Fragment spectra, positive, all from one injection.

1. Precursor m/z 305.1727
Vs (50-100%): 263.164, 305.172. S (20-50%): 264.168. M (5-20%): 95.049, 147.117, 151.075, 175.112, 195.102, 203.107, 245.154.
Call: Likely formula C16H26O4 ([M+Na]+, ion C16H26NaO4+). A better scan would help confirm this. Observed at 4.1 min.

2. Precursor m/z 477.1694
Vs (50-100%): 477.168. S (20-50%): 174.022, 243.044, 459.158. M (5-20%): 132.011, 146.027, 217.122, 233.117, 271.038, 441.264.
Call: Precursor loses H2O to 459.158. Candidate ion formulas, none certain: C23H29N2O7S+ (score 0.83, explains 88%). The first would be C23H28N2O7S as [M+H]+. Under C23H29N2O7S+: assigned ions: 459.158 C23H27N2O6S+, 271.038 C10H11N2O5S+, 233.117 C14H17O3+, 174.022 C6H8NO3S+, 146.027 C5H8NO2S+, 132.011 C4H6NO2S+. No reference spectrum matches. Observed at 3.9 min.

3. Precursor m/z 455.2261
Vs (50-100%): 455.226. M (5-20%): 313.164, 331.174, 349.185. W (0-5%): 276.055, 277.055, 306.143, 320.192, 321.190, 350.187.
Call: Likely formula C22H32N4O5 ([M+Na]+, ion C22H32N4NaO5+). Observed at 4.1 min.
Ranked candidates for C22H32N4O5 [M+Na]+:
  CC(C)CC1NC(=O)C(C)N(C)C(=O)CNC(=O)C(C(O)c2ccccc2)N(C)C1=O, p=0.51
  none of these, p=0.49

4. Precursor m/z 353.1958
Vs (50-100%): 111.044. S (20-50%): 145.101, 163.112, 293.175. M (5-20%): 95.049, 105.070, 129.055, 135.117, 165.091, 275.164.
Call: Precursor loses C2H4O2 to 293.175. Tentative composition C19H29O6+. A better scan would help confirm this. Observed at 4.2 min.

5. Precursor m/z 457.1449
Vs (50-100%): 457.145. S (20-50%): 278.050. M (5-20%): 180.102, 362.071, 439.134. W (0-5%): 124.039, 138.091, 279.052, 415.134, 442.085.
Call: Precursor loses H2O to 439.134. Small ions: 138.091 C8H12NO+, 124.039 C6H6NO2+. Formula: undetermined. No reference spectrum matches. Observed at 3.9 min.

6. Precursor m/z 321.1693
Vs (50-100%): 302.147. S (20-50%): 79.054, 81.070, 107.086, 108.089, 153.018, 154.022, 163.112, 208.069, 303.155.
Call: Fragments: 107.086 C8H11+, 79.054 C6H7+. Tentative composition C18H25O5+. Observed at 3.9 min.

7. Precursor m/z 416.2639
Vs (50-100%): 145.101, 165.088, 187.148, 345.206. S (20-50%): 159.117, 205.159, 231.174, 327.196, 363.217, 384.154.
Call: Tentative composition C21H38NO7+. A better scan would help confirm this. Observed at 4.1 min.

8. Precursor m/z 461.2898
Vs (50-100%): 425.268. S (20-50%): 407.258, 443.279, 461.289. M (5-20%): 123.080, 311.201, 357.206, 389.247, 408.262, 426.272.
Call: Precursor loses H2O to 443.279, 2 H2O to 425.268, 3 H2O to 407.258. Peaks explained: 443.279 C27H39O5+, 425.268 C27H37O4+, 407.258 C27H35O3+, 311.201 C21H27O2+. Likely formula C27H40O6 ([M+H]+, ion C27H41O6+). Observed at 4.1 min.

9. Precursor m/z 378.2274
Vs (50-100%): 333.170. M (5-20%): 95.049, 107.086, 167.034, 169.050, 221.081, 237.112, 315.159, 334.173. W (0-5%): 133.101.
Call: Precursor loses C2H7N to 333.170. Assigned ions: 333.170 C19H25O5+, 315.159 C19H23O4+, 167.034 C8H7O4+, 107.086 C8H11+. Likely formula C21H28O5 ([M+NH4]+, ion C21H32NO5+). Observed at 4.0 min.

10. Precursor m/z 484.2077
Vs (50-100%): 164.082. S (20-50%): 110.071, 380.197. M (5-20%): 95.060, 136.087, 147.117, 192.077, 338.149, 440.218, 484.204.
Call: Precursor loses CO2 to 440.218. Candidate ion formulas, none certain: C25H30N3O7+ (score 0.53, explains 84%). The first would be C25H29N3O7 as [M+H]+. Under C25H30N3O7+: assigned ions: 380.197 C22H26N3O3+, 164.082 C8H10N3O+, 110.071 C5H8N3+. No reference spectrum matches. Observed at 4.1 min.

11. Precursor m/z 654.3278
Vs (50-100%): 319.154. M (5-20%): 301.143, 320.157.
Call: Likely formula C18H22O5 ([2M+NH4]+, ion C36H48NO10+). This ion alone may not settle the call. Observed at 3.9 min.

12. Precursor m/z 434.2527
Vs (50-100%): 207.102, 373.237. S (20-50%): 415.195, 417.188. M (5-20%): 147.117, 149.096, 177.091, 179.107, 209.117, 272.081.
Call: Tentative composition C24H36NO6+. A better scan would help confirm this. Observed at 3.9 min.

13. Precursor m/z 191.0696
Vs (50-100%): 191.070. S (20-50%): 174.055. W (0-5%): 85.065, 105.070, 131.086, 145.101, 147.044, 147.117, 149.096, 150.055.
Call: Tentative composition C11H11O3+. A better scan would help confirm this. Observed at 4.0 min.

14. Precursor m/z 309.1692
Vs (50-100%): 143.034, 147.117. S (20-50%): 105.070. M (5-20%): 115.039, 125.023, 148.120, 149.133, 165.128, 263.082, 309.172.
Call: Precursor loses C6H10O5 to 147.117. Candidate ion formulas, none certain: C17H25O5+ (score 0.88, explains 88%). Under C17H25O5+: peaks explained: 165.128 C11H17O+, 147.117 C11H15+, 143.034 C6H7O4+, 125.023 C6H5O3+, 115.039 C5H7O3+, 105.070 C8H9+. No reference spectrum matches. Observed at 4.0 min.

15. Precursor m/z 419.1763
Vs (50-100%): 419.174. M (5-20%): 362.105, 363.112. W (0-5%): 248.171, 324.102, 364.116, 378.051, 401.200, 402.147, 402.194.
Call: Formula: undetermined. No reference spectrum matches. Observed at 3.9 min.

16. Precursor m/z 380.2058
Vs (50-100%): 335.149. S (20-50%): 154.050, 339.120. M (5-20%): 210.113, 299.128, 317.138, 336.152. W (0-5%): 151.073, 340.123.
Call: Precursor loses C2H7N to 335.149. Tentative composition C20H30NO6+. A better scan would help confirm this. Observed at 3.9 min.

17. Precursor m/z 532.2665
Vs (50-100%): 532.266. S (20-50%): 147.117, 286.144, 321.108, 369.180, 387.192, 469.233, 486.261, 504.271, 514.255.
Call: Precursor loses H2O to 514.255, CO to 504.271, CH2O2 to 486.261. Main product ions: 504.271 C26H38N3O7+, 486.261 C26H36N3O6+, 469.233 C26H33N2O6+, 286.144 C17H20NO3+. Likely formula C27H37N3O8 ([M+H]+, ion C27H38N3O8+). Observed at 4.0 min.

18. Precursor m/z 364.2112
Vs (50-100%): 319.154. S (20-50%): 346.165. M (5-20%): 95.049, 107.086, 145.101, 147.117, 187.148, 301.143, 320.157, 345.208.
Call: Precursor loses C2H7N to 319.154. Small ions: 145.101 C11H13+, 107.086 C8H11+, 95.049 C6H7O+. Formula: undetermined. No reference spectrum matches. Observed at 4.0 min.

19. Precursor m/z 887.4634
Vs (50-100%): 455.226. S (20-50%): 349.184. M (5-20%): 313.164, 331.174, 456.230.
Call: Tentatively CC(C)CC1NC(=O)C(C)N(C)C(=O)CNC(=O)C(C(O)c2ccccc2)N(C)C1=O or a related isomer (C22H32N4O5, [2M+Na]+). This ion alone may not settle the call. Observed at 4.1 min.

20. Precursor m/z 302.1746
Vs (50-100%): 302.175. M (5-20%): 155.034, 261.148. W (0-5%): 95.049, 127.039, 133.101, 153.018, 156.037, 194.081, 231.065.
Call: Small ions: 133.101 C10H13+, 127.039 C6H7O3+, 95.049 C6H7O+. Formula: undetermined. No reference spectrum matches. Observed at 3.9 min.

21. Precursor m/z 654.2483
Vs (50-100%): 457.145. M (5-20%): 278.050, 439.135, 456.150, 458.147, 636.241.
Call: Formula: undetermined. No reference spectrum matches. Observed at 4.0 min.

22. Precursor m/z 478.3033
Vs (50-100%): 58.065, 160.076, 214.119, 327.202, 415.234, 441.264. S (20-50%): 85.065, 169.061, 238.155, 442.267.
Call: Small ions: 169.061 C7H9N2O3+, 85.065 C5H9O+, 58.065 C3H8N+. Formula: undetermined. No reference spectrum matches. Observed at 4.2 min.

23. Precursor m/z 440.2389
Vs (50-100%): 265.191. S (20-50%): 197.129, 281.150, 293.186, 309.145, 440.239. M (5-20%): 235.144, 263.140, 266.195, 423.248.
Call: Candidate ion formulas, none certain: C21H34N3O7+ (score 0.59, explains 79%). The first would be C21H33N3O7 as [M+H]+. Under C21H34N3O7+: main product ions: 309.145 C15H21N2O5+, 281.150 C14H21N2O4+, 265.191 C15H25N2O2+. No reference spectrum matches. Observed at 4.1 min.

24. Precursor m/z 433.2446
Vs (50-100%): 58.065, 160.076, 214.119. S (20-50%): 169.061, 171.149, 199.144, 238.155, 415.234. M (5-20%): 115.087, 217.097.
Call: Precursor loses H2O to 415.234. Tentatively CC(C)CC1NC(=O)C(C)N(C)C(=O)CNC(=O)C(C(O)c2ccccc2)N(C)C1=O or a related isomer (C22H32N4O5, [M+H]+). Observed at 4.1 min.
Ranked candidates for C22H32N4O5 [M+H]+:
  CC(C)CC1NC(=O)C(C)N(C)C(=O)CNC(=O)C(C(O)c2ccccc2)N(C)C1=O, p=0.66
  none of these, p=0.34

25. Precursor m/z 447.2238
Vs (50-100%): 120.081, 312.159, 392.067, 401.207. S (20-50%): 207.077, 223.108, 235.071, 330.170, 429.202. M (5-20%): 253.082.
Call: Fragments: 330.170 C19H24NO4+, 312.159 C19H22NO3+, 235.071 C11H11N2O4+, 223.108 C11H15N2O3+, 207.077 C10H11N2O3+, 120.081 C8H10N+. Tentative composition C22H31N4O6+. Observed at 3.9 min.

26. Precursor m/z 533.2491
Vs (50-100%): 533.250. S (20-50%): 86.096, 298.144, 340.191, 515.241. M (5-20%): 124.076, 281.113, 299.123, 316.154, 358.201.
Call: Tentative composition C27H37N2O9+. A better scan would help confirm this. Observed at 4.1 min.

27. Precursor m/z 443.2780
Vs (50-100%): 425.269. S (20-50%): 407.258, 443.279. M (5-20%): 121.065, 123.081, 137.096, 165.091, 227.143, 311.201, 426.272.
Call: Precursor loses H2O to 425.269. Main product ions: 425.269 C27H37O4+, 407.258 C27H35O3+. Likely formula C27H38O5 ([M+H]+, ion C27H39O5+). Observed at 4.1 min.
Ranked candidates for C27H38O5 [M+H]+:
  CC1CCC2(OC1)OC1CC3C4CC=C5CC(=O)CCC5(C)C4CC(=O)C3(C)C1(O)C2C, p=0.13
  none of these, p=0.87

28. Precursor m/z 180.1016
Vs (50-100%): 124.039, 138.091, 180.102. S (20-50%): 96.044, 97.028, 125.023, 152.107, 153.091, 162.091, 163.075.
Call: Precursor loses NH3 to 163.075, CO to 152.107, C2H2O to 138.091, C4H8 to 124.039. Main product ions: 163.075 C10H11O2+, 138.091 C8H12NO+, 124.039 C6H6NO2+, 97.028 C5H5O2+. Tentative composition C10H14NO2+. Observed at 3.9 min.

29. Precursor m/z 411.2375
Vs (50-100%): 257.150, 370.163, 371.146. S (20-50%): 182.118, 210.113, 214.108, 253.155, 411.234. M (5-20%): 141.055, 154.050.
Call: Tentative composition C22H35O7+. A better scan would help confirm this. Some main peaks are unassigned, so the spectrum may be mixed. Observed at 4.1 min.

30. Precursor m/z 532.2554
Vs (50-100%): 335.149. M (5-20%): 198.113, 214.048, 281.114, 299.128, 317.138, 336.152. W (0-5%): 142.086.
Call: Main product ions: 335.149 C18H23O6+, 317.138 C18H21O5+, 299.128 C18H19O4+, 198.113 C10H16NO3+. Tentative composition C28H38NO9+. Observed at 3.9 min.

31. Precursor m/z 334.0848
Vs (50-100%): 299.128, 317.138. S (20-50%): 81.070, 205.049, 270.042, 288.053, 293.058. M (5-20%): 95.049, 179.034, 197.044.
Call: Reads as metal adduct ion. Observed at 4.0 min.

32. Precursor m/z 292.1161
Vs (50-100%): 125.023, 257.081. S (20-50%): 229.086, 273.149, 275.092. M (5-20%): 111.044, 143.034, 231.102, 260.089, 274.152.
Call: Precursor loses CH4O to 260.089. Ion formula C13H19NNaO5+; adduct and structure open. A better scan would help confirm this. Observed at 4.1 min.

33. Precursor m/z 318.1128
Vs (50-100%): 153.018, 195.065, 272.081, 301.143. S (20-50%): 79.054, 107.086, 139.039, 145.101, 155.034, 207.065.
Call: Probably not a sample metabolite as such: calcium adduct ion, CaC14H20N3O3+. Observed at 4.1 min.

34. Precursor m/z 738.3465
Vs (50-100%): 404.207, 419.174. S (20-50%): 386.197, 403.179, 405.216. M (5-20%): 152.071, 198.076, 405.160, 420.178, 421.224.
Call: Small ions: 152.071 C8H10NO2+. Formula: undetermined. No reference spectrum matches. Observed at 4.0 min.

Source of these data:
Source: Alternaria
Acquired on: Q Exactive
Preparation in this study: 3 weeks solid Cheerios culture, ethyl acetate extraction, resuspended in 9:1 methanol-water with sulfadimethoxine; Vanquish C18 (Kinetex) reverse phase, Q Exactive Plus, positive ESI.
Extract: ethyl acetate
Method: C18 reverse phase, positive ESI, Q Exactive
Time: 3 weeks
Material: fungal culture extract
Title: Chemical and Genetic Fungal Diversity
Tags: LCMS, ALTERNARIA
Repository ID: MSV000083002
